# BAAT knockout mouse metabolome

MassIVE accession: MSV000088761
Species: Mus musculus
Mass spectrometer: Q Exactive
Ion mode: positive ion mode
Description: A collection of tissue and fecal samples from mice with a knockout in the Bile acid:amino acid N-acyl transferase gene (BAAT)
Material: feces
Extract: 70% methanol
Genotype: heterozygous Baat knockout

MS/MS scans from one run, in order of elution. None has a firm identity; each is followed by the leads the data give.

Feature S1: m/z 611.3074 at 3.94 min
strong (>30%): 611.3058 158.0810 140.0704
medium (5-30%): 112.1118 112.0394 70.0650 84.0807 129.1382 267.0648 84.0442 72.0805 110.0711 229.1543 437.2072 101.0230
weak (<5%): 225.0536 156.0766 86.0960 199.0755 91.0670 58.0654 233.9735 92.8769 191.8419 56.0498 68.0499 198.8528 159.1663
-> Fragments with one fitting formula: 158.0810 C7H12NO3+, 156.0766 C6H10N3O2+, 140.0704 C7H10NO2+, 129.1382 C7H17N2+, 112.1118 C7H14N+, 112.0394 C5H6NO2+, 110.0711 C5H8N3+, 101.0230 C4H5O3+, 86.0960 C5H12N+, 84.0807 C5H10N+, 84.0442 C4H6NO+, 72.0805 C4H10N+, 70.0650 C4H8N+, 58.0654 C3H8N+. Often a marker: 84.0807 (lysine or pipecolate immonium), 70.0650 (proline immonium); isomers are possible.

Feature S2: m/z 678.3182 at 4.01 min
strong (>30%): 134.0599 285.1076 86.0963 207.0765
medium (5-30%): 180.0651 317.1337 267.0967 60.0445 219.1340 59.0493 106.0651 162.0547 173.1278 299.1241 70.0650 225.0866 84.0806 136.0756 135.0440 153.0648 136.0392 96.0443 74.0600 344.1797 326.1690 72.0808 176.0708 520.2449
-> Fragments with one fitting formula: 136.0756 C8H10NO+, 106.0651 C7H8N+, 96.0443 C5H6NO+, 86.0963 C5H12N+, 84.0806 C5H10N+, 74.0600 C3H8NO+, 72.0808 C4H10N+, 70.0650 C4H8N+, 60.0445 C2H6NO+, 59.0493 C3H7O+. Often a marker: 86.0963 (leucine or isoleucine immonium); isomers are possible.

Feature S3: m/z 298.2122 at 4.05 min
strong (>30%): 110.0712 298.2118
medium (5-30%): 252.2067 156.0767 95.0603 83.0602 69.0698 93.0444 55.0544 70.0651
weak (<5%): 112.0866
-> Likely formula C15H27N3O3 ([M+H]+, ion C15H28N3O3+).
Fragment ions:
  m/z 55.0544 C4H7+
  m/z 69.0698 C5H9+
  m/z 70.0651 C4H8N+
  m/z 83.0602 C4H7N2+
  m/z 93.0444 C5H5N2+
  m/z 95.0603 C5H7N2+
  m/z 110.0712 C5H8N3+ (C10H20O3 lost)
  m/z 112.0866 C5H10N3+ (C10H18O3 lost)
  m/z 156.0767 C6H10N3O2+ (C9H18O lost)
  m/z 252.2067 C14H26N3O+ (CH2O2 lost)
  m/z 298.2118 C15H28N3O3+ (precursor)

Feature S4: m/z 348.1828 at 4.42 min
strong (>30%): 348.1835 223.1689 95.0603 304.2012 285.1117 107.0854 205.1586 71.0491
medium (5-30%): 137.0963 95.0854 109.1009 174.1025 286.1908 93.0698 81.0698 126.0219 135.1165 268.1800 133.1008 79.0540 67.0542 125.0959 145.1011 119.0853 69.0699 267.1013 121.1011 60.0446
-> Likely formula C16H29NO5S ([M+H]+, ion C16H30NO5S+). This scan alone may not settle the call.
Fragment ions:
  m/z 60.0446 C2H6NO+
  m/z 67.0542 C5H7+
  m/z 69.0699 C5H9+
  m/z 71.0491 C4H7O+
  m/z 79.0540 C6H7+
  m/z 81.0698 C6H9+
  m/z 93.0698 C7H9+
  m/z 95.0854 C7H11+
  m/z 107.0854 C8H11+
  m/z 109.1009 C8H13+
  m/z 119.0853 C9H11+
  m/z 121.1011 C9H13+
  m/z 125.0959 C8H13O+
  m/z 126.0219 C2H8NO3S+
  m/z 133.1008 C10H13+
  m/z 135.1165 C10H15+
  m/z 137.0963 C9H13O+
  m/z 145.1011 C11H13+
  m/z 205.1586 C14H21O+ (C2H9NO4S lost)
  m/z 223.1689 C14H23O2+ (C2H7NO3S lost)
  m/z 348.1835 C16H30NO5S+ (precursor)

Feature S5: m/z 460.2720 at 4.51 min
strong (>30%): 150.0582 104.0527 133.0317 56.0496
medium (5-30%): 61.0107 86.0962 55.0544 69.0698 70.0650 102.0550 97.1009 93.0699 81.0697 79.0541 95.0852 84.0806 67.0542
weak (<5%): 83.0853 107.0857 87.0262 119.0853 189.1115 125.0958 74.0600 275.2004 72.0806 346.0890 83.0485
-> Likely formula C23H41NO6S ([M+H]+, ion C23H42NO6S+).
Fragment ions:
  m/z 55.0544 C4H7+
  m/z 56.0496 C3H6N+
  m/z 61.0107 C2H5S+
  m/z 67.0542 C5H7+
  m/z 69.0698 C5H9+
  m/z 70.0650 C4H8N+
  m/z 74.0600 C3H8NO+
  m/z 79.0541 C6H7+
  m/z 81.0697 C6H9+
  m/z 83.0853 C6H11+
  m/z 84.0806 C5H10N+
  m/z 86.0962 C5H12N+
  m/z 87.0262 C4H7S+
  m/z 93.0699 C7H9+
  m/z 95.0852 C7H11+
  m/z 97.1009 C7H13+
  m/z 102.0550 C4H8NO2+
  m/z 104.0527 C4H10NS+
  m/z 107.0857 C8H11+
  m/z 119.0853 C9H11+
  m/z 125.0958 C8H13O+
  m/z 133.0317 C5H9O2S+
  m/z 150.0582 C5H12NO2S+
  m/z 189.1115 C9H17O4+

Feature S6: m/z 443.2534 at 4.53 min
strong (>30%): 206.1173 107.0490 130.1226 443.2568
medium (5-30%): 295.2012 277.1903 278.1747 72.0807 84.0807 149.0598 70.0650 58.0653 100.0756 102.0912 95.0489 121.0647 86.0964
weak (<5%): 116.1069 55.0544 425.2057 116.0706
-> Candidate ion formulas, none certain: C25H35N2O5+ 0.70. If C25H35N2O5+: peaks explained: 295.2012 C16H27N2O3+, 278.1747 C16H24NO3+, 277.1903 C16H25N2O2+, 206.1173 C12H16NO2+, 149.0598 C9H9O2+, 130.1226 C7H16NO+, 121.0647 C8H9O+, 116.1069 C6H14NO+, 107.0490 C7H7O+, 102.0912 C5H12NO+, 100.0756 C5H10NO+, 95.0489 C6H7O+, 86.0964 C5H12N+, 84.0807 C5H10N+, 72.0807 C4H10N+, 70.0650 C4H8N+, 58.0653 C3H8N+, 55.0544 C4H7+.

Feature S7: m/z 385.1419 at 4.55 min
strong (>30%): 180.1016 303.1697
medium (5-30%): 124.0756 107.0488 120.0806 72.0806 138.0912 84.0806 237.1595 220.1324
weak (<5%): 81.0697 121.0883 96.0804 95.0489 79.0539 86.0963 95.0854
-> Candidate ion formulas, none certain: C17H25N2O6S+ 0.55. Top candidate: [M+H]+ of C17H24N2O6S. If C17H25N2O6S+: assigned ions: 303.1697 C17H23N2O3+, 237.1595 C13H21N2O2+, 220.1324 C13H18NO2+, 180.1016 C10H14NO2+, 138.0912 C8H12NO+, 124.0756 C7H10NO+, 120.0806 C8H10N+, 107.0488 C7H7O+, 84.0806 C5H10N+, 81.0697 C6H9+, 72.0806 C4H10N+.

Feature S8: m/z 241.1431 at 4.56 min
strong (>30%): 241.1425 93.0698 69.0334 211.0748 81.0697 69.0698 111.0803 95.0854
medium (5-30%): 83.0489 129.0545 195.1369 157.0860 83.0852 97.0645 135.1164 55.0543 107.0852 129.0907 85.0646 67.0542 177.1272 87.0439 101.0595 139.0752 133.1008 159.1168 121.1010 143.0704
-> Likely formula C13H20O4 ([M+H]+, ion C13H21O4+).
Fragment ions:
  m/z 55.0543 C4H7+ (C9H14O4 lost)
  m/z 67.0542 C5H7+ (C8H14O4 lost)
  m/z 69.0334 C4H5O+ (C9H16O3 lost)
  m/z 69.0698 C5H9+ (C8H12O4 lost)
  m/z 81.0697 C6H9+ (C7H12O4 lost)
  m/z 83.0489 C5H7O+ (C8H14O3 lost)
  m/z 83.0852 C6H11+ (C7H10O4 lost)
  m/z 85.0646 C5H9O+ (C8H12O3 lost)
  m/z 87.0439 C4H7O2+ (C9H14O2 lost)
  m/z 93.0698 C7H9+ (C6H12O4 lost)
  m/z 95.0854 C7H11+ (C6H10O4 lost)
  m/z 97.0645 C6H9O+ (C7H12O3 lost)
  m/z 101.0595 C5H9O2+ (C8H12O2 lost)
  m/z 107.0852 C8H11+ (C5H10O4 lost)
  m/z 111.0803 C7H11O+ (C6H10O3 lost)
  m/z 121.1010 C9H13+ (C4H8O4 lost)
  m/z 129.0545 C6H9O3+ (C7H12O lost)
  m/z 129.0907 C7H13O2+ (C6H8O2 lost)
  m/z 133.1008 C10H13+ (C3H8O4 lost)
  m/z 135.1164 C10H15+ (C3H6O4 lost)
  m/z 139.0752 C8H11O2+ (C5H10O2 lost)
  m/z 143.0704 C7H11O3+ (C6H10O lost)
  m/z 157.0860 C8H13O3+ (C5H8O lost)
  m/z 159.1168 C12H15+ (CH6O4 lost)
  m/z 177.1272 C12H17O+ (CH2O2 + H2O lost)
  m/z 195.1369 C12H19O2+ (CH2O2 lost)
  m/z 241.1425 C13H21O4+ (precursor)

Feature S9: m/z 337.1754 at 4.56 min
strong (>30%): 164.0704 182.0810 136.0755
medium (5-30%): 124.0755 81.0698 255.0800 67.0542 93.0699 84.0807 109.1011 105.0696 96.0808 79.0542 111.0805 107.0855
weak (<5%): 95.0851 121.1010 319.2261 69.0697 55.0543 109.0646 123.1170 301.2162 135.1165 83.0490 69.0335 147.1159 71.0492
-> Ion formula probably C17H25N2O5+. This ion alone may not settle the call.
Fragment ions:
  m/z 67.0542 C5H7+
  m/z 69.0697 C5H9+
  m/z 79.0542 C6H7+
  m/z 81.0698 C6H9+
  m/z 84.0807 C5H10N+
  m/z 93.0699 C7H9+
  m/z 95.0851 C7H11+
  m/z 96.0808 C6H10N+
  m/z 105.0696 C8H9+
  m/z 107.0855 C8H11+
  m/z 109.1011 C8H13+
  m/z 111.0805 C7H11O+
  m/z 121.1010 C9H13+
  m/z 124.0755 C7H10NO+
  m/z 136.0755 C8H10NO+
  m/z 164.0704 C9H10NO2+ (C8H15NO3 lost)
  m/z 182.0810 C9H12NO3+ (C8H13NO2 lost)

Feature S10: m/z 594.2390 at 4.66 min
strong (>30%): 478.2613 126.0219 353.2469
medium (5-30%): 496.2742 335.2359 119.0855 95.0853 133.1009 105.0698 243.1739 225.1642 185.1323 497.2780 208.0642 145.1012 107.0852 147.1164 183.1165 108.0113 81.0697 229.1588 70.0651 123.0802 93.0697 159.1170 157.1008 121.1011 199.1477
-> Likely formula C26H43NO10S2 ([M+H]+, ion C26H44NO10S2+). Likely class: Steroids and steroid derivatives.
Ranked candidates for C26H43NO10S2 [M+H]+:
  CC(CCC(=O)NCCS(=O)(=O)O)C1CCC2C3C(OS(=O)(=O)O)CC4CC(=O)CCC4(C)C3CC(O)C12C (in silico) (0.08)
  CC(CCC(=O)NCCS(=O)(=O)O)C1CCC2C3C(O)C=C4CC(OS(=O)(=O)O)CCC4(C)C3CC(O)C12C (0.07)
  CC(CCC(=O)NCCS(=O)(=O)O)C1CCC2C3C(O)CC4CC(=O)CCC4(C)C3CC(OS(=O)(=O)O)C12C (in silico) (0.06)
  other (0.79)
Fragment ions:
  m/z 70.0651 C4H8N+
  m/z 81.0697 C6H9+
  m/z 93.0697 C7H9+
  m/z 95.0853 C7H11+
  m/z 105.0698 C8H9+
  m/z 107.0852 C8H11+
  m/z 108.0113 C2H6NO2S+
  m/z 119.0855 C9H11+
  m/z 121.1011 C9H13+
  m/z 123.0802 C8H11O+
  m/z 126.0219 C2H8NO3S+
  m/z 133.1009 C10H13+
  m/z 145.1012 C11H13+
  m/z 147.1164 C11H15+
  m/z 157.1008 C12H13+
  m/z 159.1170 C12H15+
  m/z 183.1165 C14H15+
  m/z 185.1323 C14H17+
  m/z 199.1477 C15H19+
  m/z 208.0642 C7H14NO4S+
  m/z 225.1642 C17H21+
  m/z 229.1588 C16H21O+
  m/z 243.1739 C17H23O+
  m/z 335.2359 C24H31O+
  m/z 353.2469 C24H33O2+

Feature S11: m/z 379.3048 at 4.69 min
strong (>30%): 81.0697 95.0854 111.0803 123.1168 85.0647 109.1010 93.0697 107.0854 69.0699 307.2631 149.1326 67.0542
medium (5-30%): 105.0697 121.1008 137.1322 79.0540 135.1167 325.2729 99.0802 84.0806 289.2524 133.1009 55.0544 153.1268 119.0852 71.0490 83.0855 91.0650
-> Losses from the precursor: 3 H2O to 325.2729. Fragments with one fitting formula: 153.1268 C10H17O+, 149.1326 C11H17+, 137.1322 C10H17+, 135.1167 C10H15+, 133.1009 C10H13+, 123.1168 C9H15+, 121.1008 C9H13+, 119.0852 C9H11+, 111.0803 C7H11O+, 109.1010 C8H13+, 107.0854 C8H11+, 105.0697 C8H9+, 99.0802 C6H11O+, 95.0854 C7H11+, 93.0697 C7H9+, 85.0647 C5H9O+, 84.0806 C5H10N+, 83.0855 C6H11+, 81.0697 C6H9+, 79.0540 C6H7+, 71.0490 C4H7O+, 69.0699 C5H9+, 67.0542 C5H7+, 55.0544 C4H7+. Often a marker: 84.0806 (lysine or pipecolate immonium); isomers are possible.

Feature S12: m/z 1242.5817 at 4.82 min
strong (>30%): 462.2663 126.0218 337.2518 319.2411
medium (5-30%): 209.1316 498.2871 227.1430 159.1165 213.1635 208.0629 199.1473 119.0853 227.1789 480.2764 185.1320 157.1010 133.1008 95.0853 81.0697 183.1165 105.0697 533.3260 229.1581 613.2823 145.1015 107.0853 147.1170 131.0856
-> Fragments with one fitting formula: 159.1165 C12H15+, 157.1010 C12H13+, 147.1170 C11H15+, 145.1015 C11H13+, 133.1008 C10H13+, 131.0856 C10H11+, 119.0853 C9H11+, 107.0853 C8H11+, 105.0697 C8H9+, 95.0853 C7H11+, 81.0697 C6H9+.

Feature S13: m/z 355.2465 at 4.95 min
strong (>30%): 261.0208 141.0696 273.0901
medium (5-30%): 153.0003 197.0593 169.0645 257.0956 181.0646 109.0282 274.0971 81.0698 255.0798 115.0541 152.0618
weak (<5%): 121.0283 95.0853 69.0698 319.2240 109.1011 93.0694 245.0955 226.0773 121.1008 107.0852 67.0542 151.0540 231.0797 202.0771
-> Fragments with one fitting formula: 141.0696 C11H9+, 115.0541 C9H7+, 109.0282 C6H5O2+, 81.0698 C6H9+.

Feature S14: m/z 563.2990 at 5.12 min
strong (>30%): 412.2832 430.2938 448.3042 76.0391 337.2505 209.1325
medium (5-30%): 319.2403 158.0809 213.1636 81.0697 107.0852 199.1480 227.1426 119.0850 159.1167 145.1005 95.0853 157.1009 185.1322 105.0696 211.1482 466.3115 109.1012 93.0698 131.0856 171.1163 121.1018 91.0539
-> Ion formula C26H47N2O9S+; adduct and structure open. Likely class: Steroids and steroid derivatives.
Fragment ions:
  m/z 76.0391 C2H6NO2+
  m/z 81.0697 C6H9+
  m/z 91.0539 C7H7+
  m/z 93.0698 C7H9+
  m/z 95.0853 C7H11+
  m/z 105.0696 C8H9+
  m/z 107.0852 C8H11+
  m/z 109.1012 C8H13+
  m/z 119.0850 C9H11+
  m/z 121.1018 C9H13+
  m/z 131.0856 C10H11+
  m/z 145.1005 C11H13+
  m/z 157.1009 C12H13+
  m/z 158.0809 C7H12NO3+
  m/z 159.1167 C12H15+
  m/z 171.1163 C13H15+
  m/z 185.1322 C14H17+
  m/z 199.1480 C15H19+
  m/z 209.1325 C16H17+
  m/z 211.1482 C16H19+
  m/z 213.1636 C16H21+
  m/z 227.1426 C16H19O+
  m/z 337.2505 C16H37N2O3S+

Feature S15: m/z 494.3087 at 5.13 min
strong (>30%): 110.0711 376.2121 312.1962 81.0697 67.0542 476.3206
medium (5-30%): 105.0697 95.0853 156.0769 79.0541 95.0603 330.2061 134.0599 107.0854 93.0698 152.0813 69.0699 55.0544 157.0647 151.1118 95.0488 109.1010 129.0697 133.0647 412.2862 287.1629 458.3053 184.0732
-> Ion formula C25H45NNaO7+; adduct and structure open. This ion alone may not settle the call.
Fragment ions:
  m/z 55.0544 C4H7+
  m/z 67.0542 C5H7+
  m/z 69.0699 C5H9+
  m/z 79.0541 C6H7+
  m/z 81.0697 C6H9+
  m/z 93.0698 C7H9+
  m/z 95.0488 C6H7O+
  m/z 95.0853 C7H11+
  m/z 105.0697 C8H9+
  m/z 107.0854 C8H11+
  m/z 109.1010 C8H13+
  m/z 129.0697 C10H9+
  m/z 133.0647 C9H9O+
  m/z 134.0599 C8H8NO+
  m/z 151.1118 C10H15O+
  m/z 157.0647 C11H9O+

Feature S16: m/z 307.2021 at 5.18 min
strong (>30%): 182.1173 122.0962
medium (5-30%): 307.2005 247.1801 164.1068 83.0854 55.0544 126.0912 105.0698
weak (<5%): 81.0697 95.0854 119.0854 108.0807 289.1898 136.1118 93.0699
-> Ion formula probably C17H27N2O3+.
Fragment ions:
  m/z 55.0544 C4H7+
  m/z 81.0697 C6H9+
  m/z 83.0854 C6H11+
  m/z 95.0854 C7H11+
  m/z 105.0698 C8H9+
  m/z 108.0807 C7H10N+ (C10H17NO3 lost)
  m/z 119.0854 C9H11+ (C8H16N2O3 lost)
  m/z 122.0962 C8H12N+ (C9H15NO3 lost)
  m/z 126.0912 C7H12NO+ (C10H15NO2 lost)
  m/z 164.1068 C10H14NO+ (C7H13NO2 lost)
  m/z 182.1173 C10H16NO2+ (C7H11NO lost)
  m/z 247.1801 C15H23N2O+ (C2H4O2 lost)
  m/z 307.2005 C17H27N2O3+ (precursor)

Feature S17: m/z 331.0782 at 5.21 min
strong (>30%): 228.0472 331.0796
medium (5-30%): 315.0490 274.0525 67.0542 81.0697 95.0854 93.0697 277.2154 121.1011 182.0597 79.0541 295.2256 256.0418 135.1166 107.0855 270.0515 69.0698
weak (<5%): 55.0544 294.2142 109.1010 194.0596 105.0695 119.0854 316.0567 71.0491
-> Candidate ion formulas, none certain: C10H20O10P+ 0.39. Fragments with one fitting formula: 121.1011 C9H13+, 107.0855 C8H11+, 95.0854 C7H11+, 93.0697 C7H9+, 81.0697 C6H9+, 79.0541 C6H7+, 69.0698 C5H9+, 67.0542 C5H7+.

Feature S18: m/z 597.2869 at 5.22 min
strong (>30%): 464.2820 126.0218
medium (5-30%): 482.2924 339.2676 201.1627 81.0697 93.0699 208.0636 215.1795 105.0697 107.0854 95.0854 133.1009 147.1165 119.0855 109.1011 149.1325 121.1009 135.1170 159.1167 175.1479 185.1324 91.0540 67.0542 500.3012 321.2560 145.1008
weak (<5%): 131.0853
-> Ion formula C26H49N2O9S2+; adduct and structure open.

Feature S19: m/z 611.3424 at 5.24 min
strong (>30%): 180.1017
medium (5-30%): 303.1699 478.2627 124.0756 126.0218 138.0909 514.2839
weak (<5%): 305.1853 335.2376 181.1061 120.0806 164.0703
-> Ion formula probably C33H47N4O7+. This spectrum alone may not be enough to confirm it.
Fragment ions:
  m/z 124.0756 C7H10NO+
  m/z 138.0909 C8H12NO+
  m/z 180.1017 C10H14NO2+
  m/z 303.1699 C17H23N2O3+
  m/z 305.1853 C17H25N2O3+
  m/z 335.2376 C24H31O+
